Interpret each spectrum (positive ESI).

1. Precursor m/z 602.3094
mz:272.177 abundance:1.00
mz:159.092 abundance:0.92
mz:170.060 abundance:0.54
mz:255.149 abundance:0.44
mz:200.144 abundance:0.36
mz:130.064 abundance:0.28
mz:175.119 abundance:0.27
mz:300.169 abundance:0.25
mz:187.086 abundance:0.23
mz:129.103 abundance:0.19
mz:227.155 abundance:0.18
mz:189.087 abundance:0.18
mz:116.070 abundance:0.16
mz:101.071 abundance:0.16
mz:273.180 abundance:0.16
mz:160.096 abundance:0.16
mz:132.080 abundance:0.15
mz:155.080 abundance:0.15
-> By mass alone: 159.092 C10H11N2+, 132.080 C9H10N+, 130.064 C9H8N+, 116.070 C5H10NO2+, 101.071 C4H9N2O+. Formula: undetermined. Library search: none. It comes off at 3.1 min.

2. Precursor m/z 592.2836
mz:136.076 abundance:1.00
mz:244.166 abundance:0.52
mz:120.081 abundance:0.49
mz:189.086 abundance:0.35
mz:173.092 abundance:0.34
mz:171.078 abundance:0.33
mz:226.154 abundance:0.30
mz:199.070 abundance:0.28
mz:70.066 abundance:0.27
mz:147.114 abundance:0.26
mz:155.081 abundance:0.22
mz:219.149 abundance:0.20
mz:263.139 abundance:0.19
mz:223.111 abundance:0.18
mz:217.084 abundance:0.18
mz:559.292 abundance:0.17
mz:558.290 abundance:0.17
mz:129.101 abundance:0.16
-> By mass alone: 173.092 C7H13N2O3+, 155.081 C7H11N2O2+, 136.076 C8H10NO+, 120.081 C8H10N+. Formula: undetermined. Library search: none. It comes off at 3.2 min.

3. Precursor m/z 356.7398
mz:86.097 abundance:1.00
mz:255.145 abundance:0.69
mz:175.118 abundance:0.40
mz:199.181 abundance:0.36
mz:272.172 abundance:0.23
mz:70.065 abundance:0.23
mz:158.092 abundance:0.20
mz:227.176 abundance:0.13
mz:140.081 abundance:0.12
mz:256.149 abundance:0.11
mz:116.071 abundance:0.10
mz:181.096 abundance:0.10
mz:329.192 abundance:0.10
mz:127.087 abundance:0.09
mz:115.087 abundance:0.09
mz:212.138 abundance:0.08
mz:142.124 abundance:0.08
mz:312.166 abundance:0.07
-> By mass alone: 140.081 C6H10N3O+, 127.087 C6H11N2O+, 116.071 C5H10NO2+, 115.087 C5H11N2O+, 86.097 C5H12N+, 70.065 C4H8N+. Formula: undetermined. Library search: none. It comes off at 3.2 min.

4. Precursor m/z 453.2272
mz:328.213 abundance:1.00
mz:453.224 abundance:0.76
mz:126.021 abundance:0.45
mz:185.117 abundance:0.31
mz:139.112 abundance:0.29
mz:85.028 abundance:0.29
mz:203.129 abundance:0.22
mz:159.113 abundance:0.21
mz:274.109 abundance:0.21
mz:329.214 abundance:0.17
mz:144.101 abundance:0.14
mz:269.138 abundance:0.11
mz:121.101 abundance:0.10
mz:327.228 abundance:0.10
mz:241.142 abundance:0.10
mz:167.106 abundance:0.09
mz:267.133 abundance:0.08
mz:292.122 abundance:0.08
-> C19H37N2O8S+; most likely C19H36N2O8S as [M+H]+. No structure assigned. (p = 0.89). It comes off at 3.2 min.
Peak assignments: 453.224: precursor; 327.228: C17H31N2O4+; 292.122: C12H22NO5S+; 274.109: C12H20NO4S+; 269.138: C14H21O5+; 241.142: C13H21O4+; 185.117: C10H17O3+; 167.106: C10H15O2+; 159.113: C7H15N2O2+; 144.101: C7H14NO2+; 139.112: C9H15O+; 126.021: C2H8NO3S+; 121.101: C9H13+; 85.028: C4H5O2+
Structure candidates for C19H36N2O8S [M+H]+, most likely first: 0.21 C[N+](C)(C)CC(CC(=O)[O-])OC(=O)CCCCCCCCC(=O)NCCS(=O)(=O)O (in silico); 0.79 none of these

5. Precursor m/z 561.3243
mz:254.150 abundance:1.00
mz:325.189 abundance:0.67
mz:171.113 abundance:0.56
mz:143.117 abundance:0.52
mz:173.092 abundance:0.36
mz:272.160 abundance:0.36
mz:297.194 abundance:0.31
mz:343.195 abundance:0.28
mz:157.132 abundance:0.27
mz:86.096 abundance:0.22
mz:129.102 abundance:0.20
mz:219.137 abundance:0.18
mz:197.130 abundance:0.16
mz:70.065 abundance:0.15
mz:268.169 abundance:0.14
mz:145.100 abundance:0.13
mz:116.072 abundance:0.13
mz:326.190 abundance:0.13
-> Ion formula probably C24H45N6O9+. (p = 0.69). It comes off at 3.2 min.
Peak assignments: 343.195: C14H31O9+; 325.189: C17H27NO5+•; 272.160: C12H22N3O4+; 268.169: C18H22NO+; 254.150: C12H20N3O3+; 219.137: C12H17N3O+•; 173.092: C7H13N2O3+; 171.113: C8H15N2O2+; 143.117: C7H15N2O+; 129.102: C6H13N2O+; 86.096: C5H12N+; 70.065: C4H8N+

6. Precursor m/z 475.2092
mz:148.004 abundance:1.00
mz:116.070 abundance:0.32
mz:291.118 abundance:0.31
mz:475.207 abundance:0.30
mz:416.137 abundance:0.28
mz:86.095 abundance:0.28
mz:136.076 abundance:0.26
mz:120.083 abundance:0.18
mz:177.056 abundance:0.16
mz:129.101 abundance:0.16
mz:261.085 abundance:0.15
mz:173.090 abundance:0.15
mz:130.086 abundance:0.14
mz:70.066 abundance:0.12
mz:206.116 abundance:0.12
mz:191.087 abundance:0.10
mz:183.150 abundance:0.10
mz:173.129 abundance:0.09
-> C19H36N2NaO8S+; most likely C19H36N2O8S as [M+Na]+. No structure assigned. Likely class: Fatty Acyls. This scan alone may not settle the call. (p = 0.86). It comes off at 3.2 min.
Peak assignments: 475.207: precursor; 291.118: C11H19N2O7+; 191.087: C10H16NaS+; 177.056: C13H7N+•; 173.090: C5H14N2NaO3+; 148.004: C2H7NNaO3S+; 136.076: C8H10NO+; 130.086: C6H12NO2+; 116.070: C5H10NO2+; 86.095: C5H12N+; 70.066: C4H8N+
Structure candidates for C19H36N2O8S [M+Na]+, most likely first: 0.16 C[N+](C)(C)CC(CC(=O)[O-])OC(=O)CCCCCCCCC(=O)NCCS(=O)(=O)O (in silico); 0.84 none of these

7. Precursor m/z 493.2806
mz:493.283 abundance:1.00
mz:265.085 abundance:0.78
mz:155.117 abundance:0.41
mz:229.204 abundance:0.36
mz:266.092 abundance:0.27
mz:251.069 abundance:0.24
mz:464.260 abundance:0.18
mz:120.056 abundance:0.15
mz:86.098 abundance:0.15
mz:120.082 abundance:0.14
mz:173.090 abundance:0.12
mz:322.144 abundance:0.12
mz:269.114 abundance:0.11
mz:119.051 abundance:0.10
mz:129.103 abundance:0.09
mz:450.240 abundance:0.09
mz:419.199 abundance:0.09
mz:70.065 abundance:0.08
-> Tentatively O=C1CC2NCCCNCCCCN(CCCN1)C(=O)C1c3c(cccc32)OC1c1ccc(O)cc1 or a related isomer (C28H36N4O4, [M+H]+). (p = 0.50). It comes off at 3.2 min.
Peak assignments: 493.283: precursor; 450.240: C26H32N3O4+; 322.144: C20H20NO3+; 266.092: C15H12N3O2+; 265.085: C17H13O3+; 251.069: C16H11O3+; 155.117: C8H15N2O+; 120.082: C8H10N+; 120.056: C6H6N3+; 70.065: C4H8N+
Structure candidates for C28H36N4O4 [M+H]+, most likely first: 0.27 O=C1C2c3cc(ccc3OC2c2ccc(O)cc2)C2CC(O)=NCCCN1CCCCNCCCN2; 0.15 O=C1CC2NCCCNCCCCN(CCCN1)C(=O)C=Cc1ccc(O)c(c1)Oc1ccc2cc1; 0.14 O=C1CC2NCCCNCCCCN(CCCN1)C(=O)C1c3c(cccc32)OC1c1ccc(O)cc1; 0.44 none of these

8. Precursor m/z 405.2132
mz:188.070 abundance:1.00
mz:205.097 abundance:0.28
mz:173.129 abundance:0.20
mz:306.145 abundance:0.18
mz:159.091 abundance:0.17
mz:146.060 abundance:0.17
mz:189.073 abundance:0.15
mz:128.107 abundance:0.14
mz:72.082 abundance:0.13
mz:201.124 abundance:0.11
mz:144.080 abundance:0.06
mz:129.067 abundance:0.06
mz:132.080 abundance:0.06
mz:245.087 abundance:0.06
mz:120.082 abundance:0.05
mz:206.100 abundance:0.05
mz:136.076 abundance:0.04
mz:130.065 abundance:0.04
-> [M+H]+ of C20H28N4O5; probably CC(C)C(N)C(=O)NC(C(=O)NC(Cc1c[nH]c2ccccc12)C(=O)O)C(C)O or a near isomer. Likely class: Polypeptides. (p = 0.72). It comes off at 3.2 min.
Peak assignments: 306.145: C15H20N3O4+; 245.087: C8H13N4O5+; 205.097: C11H13N2O2+; 201.124: C9H17N2O3+; 188.070: C11H10NO2+; 173.129: C8H17N2O2+; 159.091: C10H11N2+; 146.060: C9H8NO+; 144.080: C10H10N+; 136.076: C8H10NO+; 132.080: C9H10N+; 130.065: C9H8N+; 129.067: C5H9N2O2+; 128.107: C7H14NO+; 72.082: C4H10N+
Structure candidates for C20H28N4O5 [M+H]+, most likely first: 0.72 CC(C)C(N)C(=O)NC(C(=O)NC(Cc1c[nH]c2ccccc12)C(=O)O)C(C)O; 0.28 none of these

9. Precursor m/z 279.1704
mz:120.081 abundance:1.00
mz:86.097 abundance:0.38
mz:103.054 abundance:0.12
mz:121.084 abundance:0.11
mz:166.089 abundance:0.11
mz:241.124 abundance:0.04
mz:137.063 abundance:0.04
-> Tentatively 2-[[(2S)-2-amino-3-phenylpropanoyl]amino]hexanoic acid, CCCCC(NC(=O)C(N)Cc1ccccc1)C(=O)O or a related isomer (C15H22N2O3, [M+H]+). This scan alone may not settle the call. (p = 0.52). It comes off at 3.3 min.
Peak assignments: 120.081: C8H10N+; 103.054: C8H7+; 86.097: C5H12N+

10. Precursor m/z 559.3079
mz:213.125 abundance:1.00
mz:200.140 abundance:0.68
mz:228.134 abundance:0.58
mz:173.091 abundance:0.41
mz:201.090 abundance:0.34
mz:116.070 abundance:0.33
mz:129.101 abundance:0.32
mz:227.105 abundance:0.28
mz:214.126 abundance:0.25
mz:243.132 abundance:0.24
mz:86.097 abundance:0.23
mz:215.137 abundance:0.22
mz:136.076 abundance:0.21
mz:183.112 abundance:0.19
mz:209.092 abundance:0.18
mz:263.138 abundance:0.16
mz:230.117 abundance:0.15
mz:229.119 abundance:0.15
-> C24H43N6O9+; most likely C24H42N6O9 as [M+H]+. No structure assigned. (p = 0.83). It comes off at 3.3 min.
Peak assignments: 263.138: C14H19N2O3+; 243.132: C9H17N5O3+•; 230.117: C14H16NO2+; 229.119: C11H13N6+; 228.134: C10H18N3O3+; 227.105: C13H13N3O+•; 209.092: C10H13N2O3+; 201.090: C13H13O2+; 183.112: C9H15N2O2+; 173.091: C7H13N2O3+; 136.076: C8H10NO+; 129.101: C6H13N2O+; 116.070: C5H10NO2+; 86.097: C5H12N+

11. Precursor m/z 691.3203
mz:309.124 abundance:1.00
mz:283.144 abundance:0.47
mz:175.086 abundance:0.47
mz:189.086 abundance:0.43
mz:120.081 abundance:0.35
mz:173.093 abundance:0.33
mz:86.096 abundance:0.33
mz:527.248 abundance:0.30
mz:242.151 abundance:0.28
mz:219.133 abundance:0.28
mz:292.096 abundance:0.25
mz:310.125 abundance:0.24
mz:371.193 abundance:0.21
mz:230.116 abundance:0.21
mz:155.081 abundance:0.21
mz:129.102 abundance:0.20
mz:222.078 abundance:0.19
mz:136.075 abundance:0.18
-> Ion formula probably C33H47N4O12+. This scan alone may not settle the call. (p = 0.63). It comes off at 3.3 min.
Peak assignments: 371.193: C16H27N4O6+; 309.124: C18H17N2O3+; 292.096: C18H14NO3+; 283.144: C17H19N2O2+; 230.116: C12H14N4O+•; 222.078: C14H10N2O+•; 219.133: C9H19N2O4+; 189.086: C7H13N2O4+; 175.086: C10H11N2O+; 155.081: C7H11N2O2+; 136.075: C8H10NO+; 129.102: C6H13N2O+; 120.081: C8H10N+; 86.096: C5H12N+

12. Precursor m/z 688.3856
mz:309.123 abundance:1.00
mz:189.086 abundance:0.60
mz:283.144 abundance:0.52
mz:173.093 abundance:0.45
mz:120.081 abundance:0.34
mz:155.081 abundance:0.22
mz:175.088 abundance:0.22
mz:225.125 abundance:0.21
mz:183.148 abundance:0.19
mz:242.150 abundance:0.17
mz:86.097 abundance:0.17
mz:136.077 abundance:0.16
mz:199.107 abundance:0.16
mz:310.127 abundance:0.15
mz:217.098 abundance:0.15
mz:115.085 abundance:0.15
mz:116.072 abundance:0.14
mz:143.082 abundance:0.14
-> C30H54N7O11+; most likely C30H53N7O11 as [M+H]+. No structure assigned. This scan alone may not settle the call. (p = 0.80). It comes off at 3.3 min.
Peak assignments: 309.123: C18H17N2O3+; 283.144: C17H19N2O2+; 242.150: C11H20N3O3+; 225.125: C14H15N3+•; 217.098: C12H13N2O2+; 199.107: C9H15N2O3+; 189.086: C7H13N2O4+; 183.148: C10H19N2O+; 155.081: C7H11N2O2+; 143.082: C6H11N2O2+; 120.081: C8H10N+; 86.097: C5H12N+

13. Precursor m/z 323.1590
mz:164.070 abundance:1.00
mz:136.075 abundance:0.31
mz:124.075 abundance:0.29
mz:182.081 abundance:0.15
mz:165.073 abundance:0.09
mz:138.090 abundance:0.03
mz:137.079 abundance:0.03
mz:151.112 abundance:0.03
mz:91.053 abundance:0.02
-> Ion formula probably C16H23N2O5+. (p = 0.51). It comes off at 3.4 min.
Peak assignments: 182.081: C9H12NO3+; 164.070: C9H10NO2+; 136.075: C8H10NO+; 124.075: C7H10NO+

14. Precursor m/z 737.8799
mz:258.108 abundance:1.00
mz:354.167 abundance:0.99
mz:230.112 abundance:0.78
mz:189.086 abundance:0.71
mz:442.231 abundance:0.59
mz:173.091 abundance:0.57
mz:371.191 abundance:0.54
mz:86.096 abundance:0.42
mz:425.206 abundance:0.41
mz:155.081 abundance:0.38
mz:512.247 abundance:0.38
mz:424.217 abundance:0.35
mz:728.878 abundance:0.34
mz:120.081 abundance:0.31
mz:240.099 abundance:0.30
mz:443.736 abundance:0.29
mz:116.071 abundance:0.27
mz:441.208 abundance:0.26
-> By mass alone: 173.091 C7H13N2O3+, 155.081 C7H11N2O2+, 120.081 C8H10N+, 116.071 C5H10NO2+, 86.096 C5H12N+. Formula: undetermined. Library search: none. It comes off at 3.4 min.

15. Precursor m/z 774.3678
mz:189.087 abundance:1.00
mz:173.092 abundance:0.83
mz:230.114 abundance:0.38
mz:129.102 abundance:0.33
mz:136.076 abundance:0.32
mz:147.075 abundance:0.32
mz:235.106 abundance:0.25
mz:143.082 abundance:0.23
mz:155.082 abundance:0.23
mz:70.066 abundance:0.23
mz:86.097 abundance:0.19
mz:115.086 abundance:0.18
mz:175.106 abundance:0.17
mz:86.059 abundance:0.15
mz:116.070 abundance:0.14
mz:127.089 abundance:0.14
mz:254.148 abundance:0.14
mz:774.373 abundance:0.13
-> C36H52N7O12+; most likely C36H51N7O12 as [M+H]+. No structure assigned. This scan alone may not settle the call. (p = 0.73). It comes off at 3.4 min.
Peak assignments: 774.373: precursor; 254.148: C10H18N6O2+•; 235.106: C10H13N5O2+•; 230.114: C10H12N7+; 189.087: C7H13N2O4+; 173.092: C7H13N2O3+; 155.082: C7H11N2O2+; 143.082: C6H11N2O2+; 136.076: C8H10NO+; 129.102: C6H13N2O+; 116.070: C5H10NO2+; 115.086: C5H11N2O+; 86.097: C5H12N+; 86.059: C4H8NO+

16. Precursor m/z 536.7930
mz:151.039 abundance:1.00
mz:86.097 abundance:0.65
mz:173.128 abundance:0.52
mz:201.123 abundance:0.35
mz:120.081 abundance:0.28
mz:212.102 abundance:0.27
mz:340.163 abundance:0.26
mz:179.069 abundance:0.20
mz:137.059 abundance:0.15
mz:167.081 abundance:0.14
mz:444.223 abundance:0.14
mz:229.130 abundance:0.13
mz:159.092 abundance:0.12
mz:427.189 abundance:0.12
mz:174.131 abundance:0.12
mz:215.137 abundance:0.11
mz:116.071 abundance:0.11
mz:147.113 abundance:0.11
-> By mass alone: 173.128 C8H17N2O2+, 159.092 C10H11N2+, 147.113 C6H15N2O2+, 120.081 C8H10N+, 116.071 C5H10NO2+, 86.097 C5H12N+. Formula: undetermined. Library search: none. It comes off at 3.5 min.

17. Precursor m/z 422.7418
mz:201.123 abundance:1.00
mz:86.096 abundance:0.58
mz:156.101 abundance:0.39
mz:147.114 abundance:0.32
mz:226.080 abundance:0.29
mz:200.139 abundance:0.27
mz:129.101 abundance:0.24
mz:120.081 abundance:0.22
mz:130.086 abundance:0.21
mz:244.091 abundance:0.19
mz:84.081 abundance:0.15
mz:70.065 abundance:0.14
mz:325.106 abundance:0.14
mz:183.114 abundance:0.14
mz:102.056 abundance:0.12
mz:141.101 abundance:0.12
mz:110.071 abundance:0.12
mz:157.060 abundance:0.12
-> By mass alone: 130.086 C6H12NO2+, 120.081 C8H10N+, 110.071 C5H8N3+, 86.096 C5H12N+, 70.065 C4H8N+. Formula: undetermined. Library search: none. It comes off at 3.5 min.

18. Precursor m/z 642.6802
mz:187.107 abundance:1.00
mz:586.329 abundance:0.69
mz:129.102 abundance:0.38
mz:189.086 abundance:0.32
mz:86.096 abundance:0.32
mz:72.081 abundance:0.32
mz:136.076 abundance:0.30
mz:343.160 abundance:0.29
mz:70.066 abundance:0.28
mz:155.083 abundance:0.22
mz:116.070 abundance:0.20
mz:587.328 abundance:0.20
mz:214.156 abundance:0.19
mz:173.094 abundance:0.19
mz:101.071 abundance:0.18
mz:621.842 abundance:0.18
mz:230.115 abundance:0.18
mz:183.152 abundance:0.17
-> By mass alone: 136.076 C8H10NO+, 129.102 C6H13N2O+, 116.070 C5H10NO2+, 101.071 C4H9N2O+, 86.096 C5H12N+, 72.081 C4H10N+. Formula: undetermined. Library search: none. It comes off at 3.5 min.

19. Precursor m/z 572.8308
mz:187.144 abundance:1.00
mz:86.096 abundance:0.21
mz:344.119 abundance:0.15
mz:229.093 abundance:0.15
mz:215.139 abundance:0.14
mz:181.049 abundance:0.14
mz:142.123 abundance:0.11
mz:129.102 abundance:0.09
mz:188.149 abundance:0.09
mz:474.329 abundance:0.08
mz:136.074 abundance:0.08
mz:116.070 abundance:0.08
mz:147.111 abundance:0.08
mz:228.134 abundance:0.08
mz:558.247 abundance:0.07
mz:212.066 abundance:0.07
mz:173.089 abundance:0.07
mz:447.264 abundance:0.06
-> By mass alone: 129.102 C6H13N2O+, 116.070 C5H10NO2+, 86.096 C5H12N+. Formula: undetermined. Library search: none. It comes off at 3.6 min.

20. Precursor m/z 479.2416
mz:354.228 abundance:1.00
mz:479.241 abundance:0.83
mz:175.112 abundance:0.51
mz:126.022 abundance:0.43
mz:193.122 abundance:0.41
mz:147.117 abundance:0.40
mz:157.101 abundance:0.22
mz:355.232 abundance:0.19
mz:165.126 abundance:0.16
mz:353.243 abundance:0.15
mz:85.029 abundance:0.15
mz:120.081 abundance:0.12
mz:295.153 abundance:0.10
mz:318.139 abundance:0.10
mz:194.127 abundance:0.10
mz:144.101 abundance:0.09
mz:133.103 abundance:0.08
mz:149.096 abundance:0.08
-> By mass alone: 157.101 C12H13+, 85.029 C4H5O2+. Formula: undetermined. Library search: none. It comes off at 3.6 min.

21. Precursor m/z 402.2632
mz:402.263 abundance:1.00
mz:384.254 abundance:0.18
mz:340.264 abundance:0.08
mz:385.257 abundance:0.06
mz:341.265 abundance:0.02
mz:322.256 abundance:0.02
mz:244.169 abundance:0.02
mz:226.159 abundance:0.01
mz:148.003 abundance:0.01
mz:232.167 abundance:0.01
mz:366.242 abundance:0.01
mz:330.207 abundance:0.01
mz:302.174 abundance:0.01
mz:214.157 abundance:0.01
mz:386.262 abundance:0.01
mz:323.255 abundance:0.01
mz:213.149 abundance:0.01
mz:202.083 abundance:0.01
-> C24H36NO4+; most likely C24H35NO4 as [M+H]+. No structure assigned. (p = 0.87). It comes off at 3.6 min.
Peak assignments: 402.263: precursor; 384.254: C24H34NO3+; 366.242: C24H32NO2+; 340.264: C23H34NO+; 330.207: C20H28NO3+; 302.174: C18H24NO3+; 244.169: C16H22NO+; 226.159: C16H20N+

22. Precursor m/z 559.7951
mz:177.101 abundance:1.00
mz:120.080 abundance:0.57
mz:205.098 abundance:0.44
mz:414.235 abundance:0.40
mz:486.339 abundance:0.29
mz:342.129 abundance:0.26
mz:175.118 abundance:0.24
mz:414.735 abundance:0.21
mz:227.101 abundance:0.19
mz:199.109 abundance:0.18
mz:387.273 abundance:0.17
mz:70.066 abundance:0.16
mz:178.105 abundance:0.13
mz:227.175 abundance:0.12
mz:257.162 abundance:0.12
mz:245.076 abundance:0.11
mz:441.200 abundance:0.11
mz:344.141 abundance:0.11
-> By mass alone: 120.080 C8H10N+. Formula: undetermined. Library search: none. It comes off at 3.7 min.

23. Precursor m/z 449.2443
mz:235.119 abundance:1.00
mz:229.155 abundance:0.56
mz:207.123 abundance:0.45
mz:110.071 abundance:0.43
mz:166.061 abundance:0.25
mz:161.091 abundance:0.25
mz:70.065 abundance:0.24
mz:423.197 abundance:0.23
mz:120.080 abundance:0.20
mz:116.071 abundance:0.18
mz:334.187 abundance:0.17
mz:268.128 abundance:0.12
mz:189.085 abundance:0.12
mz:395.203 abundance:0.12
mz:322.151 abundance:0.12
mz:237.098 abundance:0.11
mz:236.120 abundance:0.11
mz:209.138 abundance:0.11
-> Likely magnesium adduct ion: MgC17H37N4O8+. (p = 0.81). It comes off at 3.7 min.

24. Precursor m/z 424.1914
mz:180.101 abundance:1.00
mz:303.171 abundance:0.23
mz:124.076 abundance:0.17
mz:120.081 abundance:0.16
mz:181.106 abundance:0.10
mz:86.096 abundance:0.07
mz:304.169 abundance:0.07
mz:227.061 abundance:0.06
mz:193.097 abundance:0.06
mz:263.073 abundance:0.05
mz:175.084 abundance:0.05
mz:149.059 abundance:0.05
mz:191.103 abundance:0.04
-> By mass alone: 124.076 C7H10NO+, 86.096 C5H12N+. Formula: undetermined. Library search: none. It comes off at 3.7 min.

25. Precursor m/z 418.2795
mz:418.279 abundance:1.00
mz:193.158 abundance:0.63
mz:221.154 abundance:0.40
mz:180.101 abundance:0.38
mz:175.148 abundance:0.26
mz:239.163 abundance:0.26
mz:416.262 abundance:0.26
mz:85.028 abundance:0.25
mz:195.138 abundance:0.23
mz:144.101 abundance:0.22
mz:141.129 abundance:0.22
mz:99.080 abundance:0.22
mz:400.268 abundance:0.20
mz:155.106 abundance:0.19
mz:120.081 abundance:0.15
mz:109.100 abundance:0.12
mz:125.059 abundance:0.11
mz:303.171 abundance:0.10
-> C21H40NO7+; most likely C21H39NO7 as [M+H]+. No structure assigned. (p = 0.78). It comes off at 3.8 min.
Peak assignments: 418.279: precursor; 400.268: C21H38NO6+; 239.163: C14H23O3+; 221.154: C14H21O2+; 195.138: C12H19O2+; 193.158: C13H21O+; 180.101: C10H14NO2+; 175.148: C13H19+; 155.106: C9H15O2+; 144.101: C7H14NO2+; 125.059: C7H9O2+; 120.081: C8H10N+; 109.100: C8H13+; 99.080: C6H11O+; 85.028: C4H5O2+

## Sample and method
Organism or sample type: Acinonyx jubatus
Acquired on: maXis
Preparation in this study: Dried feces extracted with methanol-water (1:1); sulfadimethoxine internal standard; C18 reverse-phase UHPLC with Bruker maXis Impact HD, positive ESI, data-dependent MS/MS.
Sample: method: C18 positive ESI maXis; material: feces; treatment: original diet (Special Beef); health: unhealthy
Study: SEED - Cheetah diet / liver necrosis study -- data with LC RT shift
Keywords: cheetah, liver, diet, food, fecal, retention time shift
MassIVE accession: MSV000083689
